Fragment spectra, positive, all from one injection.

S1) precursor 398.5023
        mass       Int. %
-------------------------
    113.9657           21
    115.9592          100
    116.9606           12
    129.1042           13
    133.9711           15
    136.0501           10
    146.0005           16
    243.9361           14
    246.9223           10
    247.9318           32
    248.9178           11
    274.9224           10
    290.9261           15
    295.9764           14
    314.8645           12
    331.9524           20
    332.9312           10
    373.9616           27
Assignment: Likely inorganic or metal-containing ion. This scan alone may not settle the call. (p = 0.78). Retention 1.4 min.

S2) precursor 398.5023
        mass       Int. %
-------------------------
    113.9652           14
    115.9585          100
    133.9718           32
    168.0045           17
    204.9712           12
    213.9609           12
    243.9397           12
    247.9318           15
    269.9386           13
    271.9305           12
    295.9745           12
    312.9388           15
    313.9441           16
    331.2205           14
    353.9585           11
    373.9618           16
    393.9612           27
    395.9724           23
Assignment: Likely inorganic or metal-containing ion. This scan alone may not settle the call. (p = 0.78). Retention 1.4 min.

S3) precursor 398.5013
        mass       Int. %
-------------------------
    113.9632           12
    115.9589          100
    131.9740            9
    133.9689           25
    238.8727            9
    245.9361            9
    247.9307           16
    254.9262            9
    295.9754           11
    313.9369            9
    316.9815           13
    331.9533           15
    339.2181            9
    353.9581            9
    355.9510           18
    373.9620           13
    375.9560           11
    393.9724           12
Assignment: Likely inorganic or metal-containing ion. (p = 0.80). Retention 1.5 min.

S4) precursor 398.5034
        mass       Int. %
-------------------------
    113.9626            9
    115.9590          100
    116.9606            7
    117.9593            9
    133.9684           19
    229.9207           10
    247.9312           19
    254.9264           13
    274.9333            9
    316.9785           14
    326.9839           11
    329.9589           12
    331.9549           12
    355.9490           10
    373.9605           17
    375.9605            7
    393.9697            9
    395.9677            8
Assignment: Likely inorganic or metal-containing ion. (p = 0.80). Retention 4.9 min.

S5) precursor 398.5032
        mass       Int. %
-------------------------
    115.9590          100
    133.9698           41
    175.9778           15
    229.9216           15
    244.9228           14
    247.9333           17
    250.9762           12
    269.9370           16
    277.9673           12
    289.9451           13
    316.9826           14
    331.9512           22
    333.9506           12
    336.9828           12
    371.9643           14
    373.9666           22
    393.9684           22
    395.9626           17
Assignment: Likely inorganic or metal-containing ion. This scan alone may not settle the call. (p = 0.78). Retention 5.1 min.

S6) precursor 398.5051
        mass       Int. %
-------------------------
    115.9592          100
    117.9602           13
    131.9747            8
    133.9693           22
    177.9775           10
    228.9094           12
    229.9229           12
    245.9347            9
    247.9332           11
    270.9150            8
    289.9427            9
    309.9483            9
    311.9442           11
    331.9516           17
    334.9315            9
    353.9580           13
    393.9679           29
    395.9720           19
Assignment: Likely inorganic or metal-containing ion. (p = 0.80). Retention 5.2 min.

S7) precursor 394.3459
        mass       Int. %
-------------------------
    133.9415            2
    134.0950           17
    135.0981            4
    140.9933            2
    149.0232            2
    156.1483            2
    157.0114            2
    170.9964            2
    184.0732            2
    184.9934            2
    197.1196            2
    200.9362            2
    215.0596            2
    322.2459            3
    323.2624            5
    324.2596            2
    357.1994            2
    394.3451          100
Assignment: Tentatively DODPA, CC(C)(C)CC(C)(C)c1ccc(Nc2ccc(C(C)(C)CC(C)(C)C)cc2)cc1 or a related isomer (C28H43N, [M+H]+). Retention 7.0 min.

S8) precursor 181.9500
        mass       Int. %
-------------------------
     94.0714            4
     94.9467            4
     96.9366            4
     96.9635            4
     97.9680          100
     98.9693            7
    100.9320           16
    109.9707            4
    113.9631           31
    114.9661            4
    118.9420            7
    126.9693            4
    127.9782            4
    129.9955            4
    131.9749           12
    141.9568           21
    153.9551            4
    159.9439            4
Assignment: Likely inorganic or metal-containing ion. (p = 0.80). Retention 8.8 min.

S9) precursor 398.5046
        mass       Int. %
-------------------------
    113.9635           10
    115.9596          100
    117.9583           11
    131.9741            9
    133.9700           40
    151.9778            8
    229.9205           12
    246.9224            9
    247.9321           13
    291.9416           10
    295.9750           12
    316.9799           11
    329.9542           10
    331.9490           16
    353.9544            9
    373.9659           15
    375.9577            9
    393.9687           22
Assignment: Likely inorganic or metal-containing ion. (p = 0.80). Retention 8.8 min.

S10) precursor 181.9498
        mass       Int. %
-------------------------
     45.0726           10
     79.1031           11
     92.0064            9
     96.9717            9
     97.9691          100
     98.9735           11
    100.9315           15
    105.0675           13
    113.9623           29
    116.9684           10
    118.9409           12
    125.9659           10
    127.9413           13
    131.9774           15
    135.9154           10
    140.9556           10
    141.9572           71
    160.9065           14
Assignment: Likely inorganic or metal-containing ion. This scan alone may not settle the call. (p = 0.78). Retention 9.0 min.

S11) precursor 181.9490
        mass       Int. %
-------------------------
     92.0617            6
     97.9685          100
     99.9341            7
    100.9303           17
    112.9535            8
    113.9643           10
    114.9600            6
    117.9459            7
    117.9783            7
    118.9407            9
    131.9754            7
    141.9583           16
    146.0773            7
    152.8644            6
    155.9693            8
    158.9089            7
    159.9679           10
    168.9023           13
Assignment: Likely inorganic or metal-containing ion. (p = 0.80). Retention 9.0 min.

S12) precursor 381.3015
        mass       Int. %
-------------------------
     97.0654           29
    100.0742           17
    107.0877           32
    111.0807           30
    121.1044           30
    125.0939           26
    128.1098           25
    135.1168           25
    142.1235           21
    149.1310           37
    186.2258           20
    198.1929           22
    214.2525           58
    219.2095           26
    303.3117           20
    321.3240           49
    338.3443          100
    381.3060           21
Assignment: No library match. No formula scored well. Low-mass fragments fit 142.1235 C8H16NO+, 135.1168 C10H15+, 97.0654 C6H9O+. Retention 10.8 min.

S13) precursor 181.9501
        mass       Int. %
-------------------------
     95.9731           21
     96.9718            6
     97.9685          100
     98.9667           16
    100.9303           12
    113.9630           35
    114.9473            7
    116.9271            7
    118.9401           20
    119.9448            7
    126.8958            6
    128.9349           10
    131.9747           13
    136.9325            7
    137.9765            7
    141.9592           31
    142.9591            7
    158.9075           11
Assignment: Likely inorganic or metal-containing ion. (p = 0.80). Retention 12.9 min.

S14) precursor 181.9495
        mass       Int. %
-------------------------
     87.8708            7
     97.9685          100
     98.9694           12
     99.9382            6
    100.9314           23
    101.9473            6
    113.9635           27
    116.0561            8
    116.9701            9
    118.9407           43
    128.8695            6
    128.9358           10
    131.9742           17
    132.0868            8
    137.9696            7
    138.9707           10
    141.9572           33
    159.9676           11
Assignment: Likely inorganic or metal-containing ion. (p = 0.80). Retention 12.9 min.

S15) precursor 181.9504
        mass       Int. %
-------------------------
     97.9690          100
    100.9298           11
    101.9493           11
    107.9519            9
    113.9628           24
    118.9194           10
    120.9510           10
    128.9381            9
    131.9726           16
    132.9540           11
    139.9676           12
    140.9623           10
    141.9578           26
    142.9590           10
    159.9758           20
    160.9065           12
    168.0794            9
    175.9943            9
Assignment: Likely inorganic or metal-containing ion. This scan alone may not settle the call. (p = 0.78). Retention 12.9 min.

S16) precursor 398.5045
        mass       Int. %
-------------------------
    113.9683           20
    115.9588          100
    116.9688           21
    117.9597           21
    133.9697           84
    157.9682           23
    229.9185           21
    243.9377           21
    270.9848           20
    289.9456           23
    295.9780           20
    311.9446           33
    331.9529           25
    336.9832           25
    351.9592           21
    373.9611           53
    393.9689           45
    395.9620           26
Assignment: Likely inorganic or metal-containing ion. This scan alone may not settle the call. (p = 0.75). Retention 13.3 min.

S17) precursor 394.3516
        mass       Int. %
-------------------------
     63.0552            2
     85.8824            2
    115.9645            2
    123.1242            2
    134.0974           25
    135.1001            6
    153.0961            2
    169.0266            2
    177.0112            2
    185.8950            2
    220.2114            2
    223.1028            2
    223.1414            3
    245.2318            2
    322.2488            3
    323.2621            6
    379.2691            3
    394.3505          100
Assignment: Ion formula probably C21H48NO5+. This spectrum alone may not be enough to confirm it. (p = 0.69). Retention 15.0 min.

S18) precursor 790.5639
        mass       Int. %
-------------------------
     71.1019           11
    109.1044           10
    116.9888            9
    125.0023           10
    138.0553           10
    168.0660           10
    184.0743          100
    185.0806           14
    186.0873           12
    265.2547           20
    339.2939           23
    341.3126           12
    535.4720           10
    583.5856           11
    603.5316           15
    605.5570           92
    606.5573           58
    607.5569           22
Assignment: Fragment formulas: 606.5573 C35H77NO4P+, 605.5570 C36H78O4P+, 603.5316 C39H71O4+, 186.0873 C5H17NO4P+, 168.0660 C8H10NO3+, 138.0553 C7H8NO2+. Ion formula probably C42H81NO10P+. (p = 0.57). Retention 15.1 min.

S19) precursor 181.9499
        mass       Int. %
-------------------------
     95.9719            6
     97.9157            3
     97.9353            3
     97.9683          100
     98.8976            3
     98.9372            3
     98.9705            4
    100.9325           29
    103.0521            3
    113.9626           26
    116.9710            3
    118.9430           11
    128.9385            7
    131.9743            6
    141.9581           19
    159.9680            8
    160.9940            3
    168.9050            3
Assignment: Likely inorganic or metal-containing ion. (p = 0.80). Retention 16.5 min.

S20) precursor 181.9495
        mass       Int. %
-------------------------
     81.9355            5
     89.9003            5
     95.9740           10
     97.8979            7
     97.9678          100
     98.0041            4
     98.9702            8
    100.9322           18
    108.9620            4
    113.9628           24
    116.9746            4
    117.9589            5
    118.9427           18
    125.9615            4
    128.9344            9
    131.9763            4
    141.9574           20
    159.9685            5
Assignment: Likely inorganic or metal-containing ion. (p = 0.80). Retention 16.7 min.

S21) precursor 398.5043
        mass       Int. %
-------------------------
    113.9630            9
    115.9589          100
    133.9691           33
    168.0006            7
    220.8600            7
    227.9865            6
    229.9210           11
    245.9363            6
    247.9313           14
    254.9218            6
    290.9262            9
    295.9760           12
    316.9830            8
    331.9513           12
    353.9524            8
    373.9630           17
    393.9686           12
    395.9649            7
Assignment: Likely inorganic or metal-containing ion. (p = 0.80). Retention 16.8 min.

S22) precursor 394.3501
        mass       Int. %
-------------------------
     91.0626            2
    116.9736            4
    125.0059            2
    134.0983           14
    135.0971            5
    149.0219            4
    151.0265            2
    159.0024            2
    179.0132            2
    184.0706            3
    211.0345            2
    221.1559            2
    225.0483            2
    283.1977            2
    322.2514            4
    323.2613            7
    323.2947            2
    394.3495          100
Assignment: Ion formula probably C21H48NO5+. This spectrum alone may not be enough to confirm it. Retention 19.0 min.

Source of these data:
Instrument: maXis
Run type: blank
Method: aqueous extract, maXis
Study: Human dataset
Accession: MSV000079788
